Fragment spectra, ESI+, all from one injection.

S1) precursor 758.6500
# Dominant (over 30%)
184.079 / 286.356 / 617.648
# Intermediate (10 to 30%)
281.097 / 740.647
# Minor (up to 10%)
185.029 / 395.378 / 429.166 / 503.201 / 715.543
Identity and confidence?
Tentatively the lipid HexCer 38:0;O2 (C44H87NO8, [M+H]+). Much of the strong signal is not assigned to this ion. Observed at 36.1 min.

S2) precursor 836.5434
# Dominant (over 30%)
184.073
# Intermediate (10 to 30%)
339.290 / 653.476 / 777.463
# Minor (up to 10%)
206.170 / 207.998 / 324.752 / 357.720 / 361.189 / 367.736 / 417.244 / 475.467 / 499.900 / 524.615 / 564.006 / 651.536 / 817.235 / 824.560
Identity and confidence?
[M+H]+ of C46H78NO10P; a weak lead is CCCc1oc(CCCCCCCCC(=O)OCC(COP(=O)([O-])OCC[N+](C)(C)C)OC(=O)CCCC=CCC=CCC=CCC=CCCCCCO)c(C)c1C or something close to it. Likely class: Glycerophospholipids. Estimated probability 0.51. Observed at 36.2 min.
Peak assignments: m/z 417.244 C28H33O3+ | m/z 339.290 C21H39O3+ | m/z 184.073 C5H15NO4P+

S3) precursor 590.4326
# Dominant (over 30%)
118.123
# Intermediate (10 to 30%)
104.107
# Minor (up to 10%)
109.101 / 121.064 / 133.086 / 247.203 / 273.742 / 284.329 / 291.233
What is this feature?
Fragments with one fitting formula: 118.123 C6H16NO+, 104.107 C5H14NO+. Observed at 36.1 min.

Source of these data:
Source: Mus musculus; MERS coronavirus
Acquired on: LTQ Orbitrap Velos
Time: day 2
Treatment: icMERS-CoV MA1 infection, 5x10^4 pfu
Dose: 5x10^4 pfu
Method: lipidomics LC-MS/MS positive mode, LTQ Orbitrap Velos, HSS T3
Strain: C57BL/6J-hDPP4
Material: lung
Study: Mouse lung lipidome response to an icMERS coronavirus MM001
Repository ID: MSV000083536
